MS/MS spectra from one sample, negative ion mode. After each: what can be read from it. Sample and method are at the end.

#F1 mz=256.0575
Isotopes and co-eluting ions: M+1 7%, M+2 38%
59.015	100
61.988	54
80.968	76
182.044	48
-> Ion formula C8H15ClNO6-; adduct and structure open. This scan alone may not settle the call. Confidence 0.93. Observed at 239 s. Energy setting: 30.
Peak formulas, by exact mass: 59.015 = C2H3O2-

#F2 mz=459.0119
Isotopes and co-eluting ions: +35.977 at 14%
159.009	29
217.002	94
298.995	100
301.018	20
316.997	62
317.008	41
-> Likely inorganic or metal-containing ion. This scan alone may not settle the call. Confidence 0.78. Observed at 240 s. Energy setting: 30.

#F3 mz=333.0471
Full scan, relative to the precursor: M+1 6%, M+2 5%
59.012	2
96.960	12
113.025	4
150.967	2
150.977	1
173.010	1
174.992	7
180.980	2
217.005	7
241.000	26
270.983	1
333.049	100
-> Tentative composition C9H17O11S-. Confidence 0.69. Observed at 241 s. Energy setting: 30.
Peak formulas, by exact mass: 59.012 = C2H3O2-; 96.960 = HO4S-; 113.025 = C5H5O3-; 174.992 = C2H7O7S-; 180.980 = C4H5O6S-; 217.005 = C4H9O8S-; 241.000 = C6H9O8S- (loss of C3H8O3); 333.049 = C9H17O11S- precursor
Possible structures for C9H18O11S [M-H]- (probability): O=S(=O)(O)C1(O)C(O)C(CO)OC(OCC(O)CO)C1O 0.06; O=S(=O)(O)OC1C(O)C(CO)OC(OCC(O)CO)C1O (in silico) 0.06; O=S(=O)(O)OC1C(O)C(CO)OC(OC(CO)CO)C1O (in silico) 0.05; not listed 0.83

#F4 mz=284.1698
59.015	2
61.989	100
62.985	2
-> Tentative composition C11H26NO7-. Confidence 0.54. The spectrum may be mixed. Observed at 247 s. Energy setting: 30.

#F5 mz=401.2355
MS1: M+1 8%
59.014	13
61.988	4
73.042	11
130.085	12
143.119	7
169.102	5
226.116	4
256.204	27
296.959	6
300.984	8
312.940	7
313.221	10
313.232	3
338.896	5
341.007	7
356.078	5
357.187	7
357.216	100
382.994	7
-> Ion C18H33N4O6-, likely [M-H]- of C18H34N4O6; structure open. This scan alone may not settle the call. Confidence 0.87. Observed at 249 s. Energy setting: 30.
Peak formulas, by exact mass: 59.014 = C2H3O2-; 73.042 = C2H5N2O-; 143.119 = C7H15N2O-; 169.102 = C13H13-; 256.204 = C13H26N3O2-; 313.221 = C15H29N4O3- (loss of C3H4O3); 357.216 = C16H29N4O5- (loss of C2H4O)

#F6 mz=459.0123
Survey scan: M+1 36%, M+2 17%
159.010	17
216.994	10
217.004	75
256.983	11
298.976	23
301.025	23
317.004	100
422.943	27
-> Likely inorganic or metal-containing ion. This scan alone may not settle the call. Confidence 0.78. Observed at 251 s. Energy setting: 30.

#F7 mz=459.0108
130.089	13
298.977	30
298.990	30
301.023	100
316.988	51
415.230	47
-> Likely inorganic or metal-containing ion. This scan alone may not settle the call. Confidence 0.78. Observed at 251 s. Energy setting: 30.

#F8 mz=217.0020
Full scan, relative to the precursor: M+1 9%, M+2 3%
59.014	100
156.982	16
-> Tentative composition C7H6ClN2O4-. Confidence 0.54. Observed at 252 s. Energy setting: 30.
Peak formulas, by exact mass: 59.014 = C2H3O2-; 156.982 = C5H2ClN2O2- (loss of C2H4O2)

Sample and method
Study organism: Galaxea fascicularis, Clavularia inflata
Instrument: ABI Sciex 6600 TripleTOF
Sample metadata: material: whole coral holobiont; time: 72 h; treatment: heat stress (33 °C); method: HILIC, negative mode; chromatography: HILIC; ACQUITY UPLC BEH Amide (100 x 2.1mm,1.7um)
Title: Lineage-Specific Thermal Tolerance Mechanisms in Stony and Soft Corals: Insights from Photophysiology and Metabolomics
